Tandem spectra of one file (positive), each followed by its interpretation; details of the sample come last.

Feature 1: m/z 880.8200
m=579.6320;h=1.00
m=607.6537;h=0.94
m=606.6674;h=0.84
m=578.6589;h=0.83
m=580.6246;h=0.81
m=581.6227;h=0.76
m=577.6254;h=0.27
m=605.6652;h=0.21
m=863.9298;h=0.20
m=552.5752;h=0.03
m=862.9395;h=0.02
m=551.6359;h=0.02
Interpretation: Tentative composition C55H108NO6+. What was isolated is the M+2 isotope of that ion. Observed at 28.8 min.

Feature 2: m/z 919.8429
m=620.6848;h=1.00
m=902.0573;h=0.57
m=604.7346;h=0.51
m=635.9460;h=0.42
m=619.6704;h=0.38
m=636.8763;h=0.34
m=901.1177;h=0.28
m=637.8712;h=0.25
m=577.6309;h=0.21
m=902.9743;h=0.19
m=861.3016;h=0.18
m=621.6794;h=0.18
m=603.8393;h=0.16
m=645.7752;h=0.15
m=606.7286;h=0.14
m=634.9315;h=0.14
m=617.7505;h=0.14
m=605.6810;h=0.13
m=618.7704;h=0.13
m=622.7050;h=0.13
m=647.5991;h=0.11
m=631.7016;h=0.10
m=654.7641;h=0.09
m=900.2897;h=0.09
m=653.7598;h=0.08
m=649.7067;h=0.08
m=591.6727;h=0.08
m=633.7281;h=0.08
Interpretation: Tentative composition C57H111N2O6+. Another ion of the same compound would help confirm this. Observed at 28.8 min.

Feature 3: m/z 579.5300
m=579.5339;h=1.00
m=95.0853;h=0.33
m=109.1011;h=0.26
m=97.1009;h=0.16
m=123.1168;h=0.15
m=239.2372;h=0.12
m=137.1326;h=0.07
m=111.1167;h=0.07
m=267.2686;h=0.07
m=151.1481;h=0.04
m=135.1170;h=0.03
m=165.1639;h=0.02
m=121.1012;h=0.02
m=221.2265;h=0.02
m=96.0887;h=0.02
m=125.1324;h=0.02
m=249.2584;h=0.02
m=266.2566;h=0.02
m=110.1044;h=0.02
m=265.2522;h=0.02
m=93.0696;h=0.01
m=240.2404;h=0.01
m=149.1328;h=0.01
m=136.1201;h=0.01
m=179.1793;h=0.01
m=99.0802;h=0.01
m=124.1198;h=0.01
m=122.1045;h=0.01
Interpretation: Fragments with one fitting formula: 165.1639 C12H21+, 151.1481 C11H19+, 137.1326 C10H17+, 135.1170 C10H15+, 125.1324 C9H17+, 123.1168 C9H15+, 121.1012 C9H13+, 111.1167 C8H15+, 109.1011 C8H13+, 97.1009 C7H13+, 95.0853 C7H11+. No confident formula. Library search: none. Observed at 28.8 min.

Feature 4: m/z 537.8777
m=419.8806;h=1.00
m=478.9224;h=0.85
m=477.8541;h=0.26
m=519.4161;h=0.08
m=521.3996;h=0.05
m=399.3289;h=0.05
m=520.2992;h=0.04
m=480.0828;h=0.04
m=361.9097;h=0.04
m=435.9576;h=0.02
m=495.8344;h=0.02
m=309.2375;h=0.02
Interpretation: Likely inorganic or metal-containing ion. Observed at 28.8 min.

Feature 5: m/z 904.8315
m=605.6458;h=1.00
m=603.7034;h=0.64
m=887.9452;h=0.14
m=607.6371;h=0.07 "C41H83O2+"
m=631.6834;h=0.05
m=577.6257;h=0.04
Interpretation: Tentative composition C57H110NO6+. Observed at 28.9 min.

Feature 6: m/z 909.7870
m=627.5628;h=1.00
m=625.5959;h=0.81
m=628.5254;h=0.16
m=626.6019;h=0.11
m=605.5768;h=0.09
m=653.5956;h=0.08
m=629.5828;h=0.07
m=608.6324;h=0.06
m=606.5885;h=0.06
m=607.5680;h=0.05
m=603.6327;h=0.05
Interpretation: The ion is C57H106NaO6+. A better scan would help confirm this. Observed at 28.9 min.

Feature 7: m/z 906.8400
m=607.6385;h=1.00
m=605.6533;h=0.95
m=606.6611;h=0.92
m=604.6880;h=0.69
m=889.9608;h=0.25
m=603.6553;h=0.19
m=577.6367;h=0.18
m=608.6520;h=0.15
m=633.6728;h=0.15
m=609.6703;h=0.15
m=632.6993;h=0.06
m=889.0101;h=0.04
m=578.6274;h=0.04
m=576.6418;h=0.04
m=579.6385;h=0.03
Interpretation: Tentative composition C57H110NO6+. What was isolated is the M+2 isotope of that ion. Observed at 28.9 min.

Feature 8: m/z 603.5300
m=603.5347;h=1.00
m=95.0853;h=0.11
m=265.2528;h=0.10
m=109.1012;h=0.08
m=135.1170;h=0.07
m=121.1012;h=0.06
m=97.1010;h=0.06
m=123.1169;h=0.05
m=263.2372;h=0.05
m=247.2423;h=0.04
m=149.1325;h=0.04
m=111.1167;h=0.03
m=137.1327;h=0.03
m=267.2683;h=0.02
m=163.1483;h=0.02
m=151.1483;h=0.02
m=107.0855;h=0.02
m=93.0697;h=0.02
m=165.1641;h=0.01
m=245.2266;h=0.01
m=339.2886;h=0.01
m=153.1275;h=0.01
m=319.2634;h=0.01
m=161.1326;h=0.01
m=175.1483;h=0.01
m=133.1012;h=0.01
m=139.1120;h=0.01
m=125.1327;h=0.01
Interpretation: Fragments with one fitting formula: 165.1641 C12H21+, 163.1483 C12H19+, 161.1326 C12H17+, 153.1275 C10H17O+, 151.1483 C11H19+, 149.1325 C11H17+, 139.1120 C9H15O+, 137.1327 C10H17+, 135.1170 C10H15+, 133.1012 C10H13+, 125.1327 C9H17+, 123.1169 C9H15+, 121.1012 C9H13+, 111.1167 C8H15+, 109.1012 C8H13+, 107.0855 C8H11+, 97.1010 C7H13+, 95.0853 C7H11+, 93.0697 C7H9+. No confident formula. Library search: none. Observed at 29.0 min.

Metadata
MS platform: LTQ Velos ETD
Study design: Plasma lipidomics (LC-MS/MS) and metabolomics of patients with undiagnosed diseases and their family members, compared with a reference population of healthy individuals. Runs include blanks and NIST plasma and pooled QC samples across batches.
Method: LC-MS/MS lipidomics, positive mode
Run type: pooled QC
Dataset: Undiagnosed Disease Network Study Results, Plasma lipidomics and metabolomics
